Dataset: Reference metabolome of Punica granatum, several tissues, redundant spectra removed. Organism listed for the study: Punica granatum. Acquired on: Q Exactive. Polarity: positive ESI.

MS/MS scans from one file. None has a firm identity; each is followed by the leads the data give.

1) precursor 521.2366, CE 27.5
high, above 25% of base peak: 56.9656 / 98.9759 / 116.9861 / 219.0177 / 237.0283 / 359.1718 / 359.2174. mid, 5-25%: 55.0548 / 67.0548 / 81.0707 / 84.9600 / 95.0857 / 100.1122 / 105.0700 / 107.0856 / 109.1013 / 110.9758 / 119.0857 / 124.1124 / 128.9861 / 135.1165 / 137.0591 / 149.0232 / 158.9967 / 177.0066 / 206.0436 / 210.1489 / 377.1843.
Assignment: Fragments with one fitting formula: 149.0232 C8H5O3+, 124.1124 C8H14N+, 119.0857 C9H11+, 109.1013 C8H13+, 107.0856 C8H11+, 105.0700 C8H9+, 100.1122 C6H14N+, 95.0857 C7H11+, 67.0548 C5H7+, 55.0548 C4H7+. Possible markers: 149.0232 (phthalate). No formula scored well. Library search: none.

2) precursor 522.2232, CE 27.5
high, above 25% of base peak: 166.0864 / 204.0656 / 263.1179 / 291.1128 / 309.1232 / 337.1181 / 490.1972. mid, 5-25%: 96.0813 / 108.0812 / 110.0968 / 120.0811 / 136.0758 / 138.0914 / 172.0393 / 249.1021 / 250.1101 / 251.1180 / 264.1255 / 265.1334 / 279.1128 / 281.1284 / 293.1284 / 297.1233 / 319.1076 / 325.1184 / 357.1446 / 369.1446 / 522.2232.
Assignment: Neutral losses: CH4O to 490.1972. Fragments with one fitting formula: 138.0914 C8H12NO+, 136.0758 C8H10NO+, 120.0811 C8H10N+, 110.0968 C7H12N+, 108.0812 C7H10N+, 96.0813 C6H10N+. Formula candidates: C28H32N3O7+ (100% of fragment height). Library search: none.

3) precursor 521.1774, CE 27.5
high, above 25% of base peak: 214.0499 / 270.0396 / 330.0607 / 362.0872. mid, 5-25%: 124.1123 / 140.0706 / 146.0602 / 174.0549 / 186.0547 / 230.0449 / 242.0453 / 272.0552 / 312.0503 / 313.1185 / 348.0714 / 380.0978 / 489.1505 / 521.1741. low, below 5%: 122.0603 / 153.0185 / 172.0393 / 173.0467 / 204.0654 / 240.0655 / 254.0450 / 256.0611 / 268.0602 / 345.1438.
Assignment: Fragments with one fitting formula: 140.0706 C7H10NO2+, 124.1123 C8H14N+. Formula candidates: C24H29N2O11+ (97% of fragment height). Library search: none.

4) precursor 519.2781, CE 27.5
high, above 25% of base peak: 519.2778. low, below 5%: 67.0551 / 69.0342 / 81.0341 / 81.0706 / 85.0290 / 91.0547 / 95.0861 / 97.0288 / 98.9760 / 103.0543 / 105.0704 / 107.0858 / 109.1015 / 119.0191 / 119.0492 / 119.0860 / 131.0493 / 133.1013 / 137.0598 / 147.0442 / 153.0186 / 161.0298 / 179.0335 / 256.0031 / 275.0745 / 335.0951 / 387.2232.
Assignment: Fragments with one fitting formula: 137.0598 C8H9O2+, 133.1013 C10H13+, 119.0860 C9H11+, 109.1015 C8H13+, 107.0858 C8H11+, 105.0704 C8H9+, 103.0543 C8H7+, 97.0288 C5H5O2+, 95.0861 C7H11+, 91.0547 C7H7+, 85.0290 C4H5O2+, 81.0341 C5H5O+. Possible markers: 91.0547 (benzyl or tropylium). Formula candidates: C23H44NaO11+ (87% of fragment height). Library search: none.

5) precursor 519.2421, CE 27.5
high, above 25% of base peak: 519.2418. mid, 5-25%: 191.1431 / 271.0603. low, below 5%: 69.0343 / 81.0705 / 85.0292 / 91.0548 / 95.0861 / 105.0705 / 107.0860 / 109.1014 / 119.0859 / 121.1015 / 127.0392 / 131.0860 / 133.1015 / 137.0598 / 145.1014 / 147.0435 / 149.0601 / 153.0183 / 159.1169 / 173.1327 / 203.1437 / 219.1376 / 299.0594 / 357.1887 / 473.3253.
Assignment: Neutral losses: C6H10O5 to 357.1887. Fragments with one fitting formula: 173.1327 C13H17+, 159.1169 C12H15+, 145.1014 C11H13+, 137.0598 C8H9O2+, 133.1015 C10H13+, 131.0860 C10H11+, 127.0392 C6H7O3+, 121.1015 C9H13+, 119.0859 C9H11+, 109.1014 C8H13+, 107.0860 C8H11+, 95.0861 C7H11+, 91.0548 C7H7+. Possible markers: 91.0548 (benzyl or tropylium). No formula scored well. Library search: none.

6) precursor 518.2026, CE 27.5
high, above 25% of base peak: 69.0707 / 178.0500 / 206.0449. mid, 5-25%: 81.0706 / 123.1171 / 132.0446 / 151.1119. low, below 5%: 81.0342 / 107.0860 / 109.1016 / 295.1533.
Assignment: Best ion formula, uncertain: C26H32NO10+.
Peak assignments: 69.0707: C5H9+ | 81.0706: C6H9+ | 123.1171: C9H15+ | 132.0446: C8H6NO+ | 151.1119: C10H15O+ | 178.0500: C9H8NO3+ | 206.0449: C10H8NO4+

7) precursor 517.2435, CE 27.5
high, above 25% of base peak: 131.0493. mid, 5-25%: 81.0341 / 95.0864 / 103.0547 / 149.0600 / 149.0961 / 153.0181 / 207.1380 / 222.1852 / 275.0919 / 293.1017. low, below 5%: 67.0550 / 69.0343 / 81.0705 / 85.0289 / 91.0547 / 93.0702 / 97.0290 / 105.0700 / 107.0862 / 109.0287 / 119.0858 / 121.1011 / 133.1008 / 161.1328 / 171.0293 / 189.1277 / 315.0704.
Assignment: Formula candidates: C28H37O9+ (77% of fragment height). The first would be C28H36O9 as [M+H]+. If C28H37O9+: peaks explained: 293.1017 C15H17O6+, 275.0919 C15H15O5+, 207.1380 C13H19O2+, 189.1277 C13H17O+, 153.0181 C7H5O4+, 149.0961 C10H13O+, 149.0600 C9H9O2+, 133.1008 C10H13+, 131.0493 C9H7O+, 119.0858 C9H11+, 109.0287 C6H5O2+, 105.0700 C8H9+, 103.0547 C8H7+, 97.0290 C5H5O2+, 95.0864 C7H11+, 93.0702 C7H9+, 85.0289 C4H5O2+, 81.0705 C6H9+, 81.0341 C5H5O+, 67.0550 C5H7+. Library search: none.

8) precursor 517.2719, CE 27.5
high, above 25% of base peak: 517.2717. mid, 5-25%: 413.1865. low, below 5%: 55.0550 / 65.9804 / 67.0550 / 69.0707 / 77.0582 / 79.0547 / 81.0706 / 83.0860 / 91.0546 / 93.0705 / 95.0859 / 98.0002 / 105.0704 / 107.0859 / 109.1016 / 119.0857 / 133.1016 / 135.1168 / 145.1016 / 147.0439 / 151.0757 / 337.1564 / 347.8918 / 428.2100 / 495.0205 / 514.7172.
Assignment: Fragments with one fitting formula: 151.0757 C9H11O2+, 145.1016 C11H13+, 135.1168 C10H15+, 133.1016 C10H13+, 119.0857 C9H11+, 109.1016 C8H13+, 107.0859 C8H11+, 105.0704 C8H9+, 95.0859 C7H11+, 93.0705 C7H9+, 91.0546 C7H7+, 83.0860 C6H11+, 79.0547 C6H7+. Possible markers: 91.0546 (benzyl or tropylium). No formula scored well. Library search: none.

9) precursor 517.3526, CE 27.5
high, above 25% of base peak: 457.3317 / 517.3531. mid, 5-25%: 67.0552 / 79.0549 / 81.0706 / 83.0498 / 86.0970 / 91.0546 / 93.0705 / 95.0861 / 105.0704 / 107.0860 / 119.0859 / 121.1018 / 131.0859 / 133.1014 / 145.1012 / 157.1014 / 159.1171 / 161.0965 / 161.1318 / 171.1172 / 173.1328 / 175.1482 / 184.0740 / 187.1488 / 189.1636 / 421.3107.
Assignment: Neutral losses: C2H4O2 to 457.3317. Fragments with one fitting formula: 173.1328 C13H17+, 171.1172 C13H15+, 159.1171 C12H15+, 157.1014 C12H13+, 145.1012 C11H13+, 133.1014 C10H13+, 131.0859 C10H11+, 121.1018 C9H13+, 119.0859 C9H11+, 107.0860 C8H11+, 105.0704 C8H9+, 95.0861 C7H11+, 93.0705 C7H9+, 91.0546 C7H7+, 86.0970 C5H12N+. Possible markers: 91.0546 (benzyl or tropylium). No formula scored well. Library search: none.

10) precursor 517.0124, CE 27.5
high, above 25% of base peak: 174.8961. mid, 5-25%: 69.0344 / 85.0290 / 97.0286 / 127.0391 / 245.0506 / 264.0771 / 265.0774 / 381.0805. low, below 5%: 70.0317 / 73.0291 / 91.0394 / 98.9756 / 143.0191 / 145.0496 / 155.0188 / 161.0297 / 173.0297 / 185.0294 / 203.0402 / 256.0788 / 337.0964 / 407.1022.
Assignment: Fragments with one fitting formula: 127.0391 C6H7O3+, 97.0286 C5H5O2+, 85.0290 C4H5O2+. No formula scored well. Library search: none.

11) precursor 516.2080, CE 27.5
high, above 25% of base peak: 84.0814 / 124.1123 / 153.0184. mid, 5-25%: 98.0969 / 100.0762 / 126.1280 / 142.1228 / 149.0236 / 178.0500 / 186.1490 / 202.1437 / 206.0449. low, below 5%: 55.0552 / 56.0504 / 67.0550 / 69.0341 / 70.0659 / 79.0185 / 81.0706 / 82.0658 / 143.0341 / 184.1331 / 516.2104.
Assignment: Best ion formula, uncertain: C23H34NO12+.
Peak assignments: 143.0341: C6H7O4+ | 149.0236: C8H5O3+ | 153.0184: C7H5O4+ | 178.0500: C9H8NO3+ | 186.1490: C10H20NO2+ | 202.1437: C10H20NO3+ | 206.0449: C10H8NO4+ | 516.2104: precursor

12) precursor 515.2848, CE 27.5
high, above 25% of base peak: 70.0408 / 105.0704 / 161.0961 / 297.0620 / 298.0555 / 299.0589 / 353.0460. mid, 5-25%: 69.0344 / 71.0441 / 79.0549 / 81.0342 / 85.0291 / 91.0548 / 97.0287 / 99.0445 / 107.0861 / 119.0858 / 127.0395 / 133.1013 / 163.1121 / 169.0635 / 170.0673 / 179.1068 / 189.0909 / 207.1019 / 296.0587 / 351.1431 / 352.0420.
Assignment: Fragments with one fitting formula: 163.1121 C11H15O+, 161.0961 C11H13O+, 133.1013 C10H13+, 127.0395 C6H7O3+, 119.0858 C9H11+, 107.0861 C8H11+, 105.0704 C8H9+, 99.0445 C5H7O2+, 97.0287 C5H5O2+, 91.0548 C7H7+. No formula scored well. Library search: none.

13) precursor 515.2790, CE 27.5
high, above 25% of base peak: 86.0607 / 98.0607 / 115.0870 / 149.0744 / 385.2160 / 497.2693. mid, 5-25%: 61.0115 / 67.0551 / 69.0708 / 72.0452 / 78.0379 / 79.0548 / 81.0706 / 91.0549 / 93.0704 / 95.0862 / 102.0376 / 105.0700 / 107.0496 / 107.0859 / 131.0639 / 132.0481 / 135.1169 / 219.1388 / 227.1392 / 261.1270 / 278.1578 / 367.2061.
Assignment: Neutral losses: H2O to 497.2693. Fragments with one fitting formula: 135.1169 C10H15+, 115.0870 C5H11N2O+, 107.0859 C8H11+, 107.0496 C7H7O+, 105.0700 C8H9+, 98.0607 C5H8NO+, 95.0862 C7H11+, 93.0704 C7H9+. No formula scored well. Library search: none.

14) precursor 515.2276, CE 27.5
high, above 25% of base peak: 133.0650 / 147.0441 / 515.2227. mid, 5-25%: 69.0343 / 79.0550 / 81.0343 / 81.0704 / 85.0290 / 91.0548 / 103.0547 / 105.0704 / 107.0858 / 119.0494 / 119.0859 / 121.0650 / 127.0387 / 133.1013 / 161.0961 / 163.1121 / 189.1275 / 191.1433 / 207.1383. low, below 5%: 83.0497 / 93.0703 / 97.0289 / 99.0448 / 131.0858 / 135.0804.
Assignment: Formula candidates: C28H35O9+ (88% of fragment height). If C28H35O9+: assigned ions: 207.1383 C13H19O2+, 191.1433 C13H19O+, 189.1275 C13H17O+, 163.1121 C11H15O+, 161.0961 C11H13O+, 147.0441 C9H7O2+, 135.0804 C9H11O+, 133.1013 C10H13+, 133.0650 C9H9O+, 131.0858 C10H11+, 127.0387 C6H7O3+, 121.0650 C8H9O+, 119.0859 C9H11+, 119.0494 C8H7O+, 107.0858 C8H11+, 105.0704 C8H9+, 103.0547 C8H7+, 99.0448 C5H7O2+, 97.0289 C5H5O2+, 93.0703 C7H9+, 91.0548 C7H7+, 85.0290 C4H5O2+, 83.0497 C5H7O+, 81.0704 C6H9+, 81.0343 C5H5O+, 79.0550 C6H7+, 69.0343 C4H5O+. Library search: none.

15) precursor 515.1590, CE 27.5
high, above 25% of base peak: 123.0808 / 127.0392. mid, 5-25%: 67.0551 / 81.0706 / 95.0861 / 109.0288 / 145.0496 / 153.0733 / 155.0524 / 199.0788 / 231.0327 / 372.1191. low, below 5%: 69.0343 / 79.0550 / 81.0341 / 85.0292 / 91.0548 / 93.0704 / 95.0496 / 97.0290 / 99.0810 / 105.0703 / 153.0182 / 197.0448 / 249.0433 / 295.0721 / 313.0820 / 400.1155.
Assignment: Fragments with one fitting formula: 145.0496 C6H9O4+, 127.0392 C6H7O3+, 123.0808 C8H11O+, 109.0288 C6H5O2+, 95.0861 C7H11+. Formula candidates: C23H31O11S+ (76% of fragment height). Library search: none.
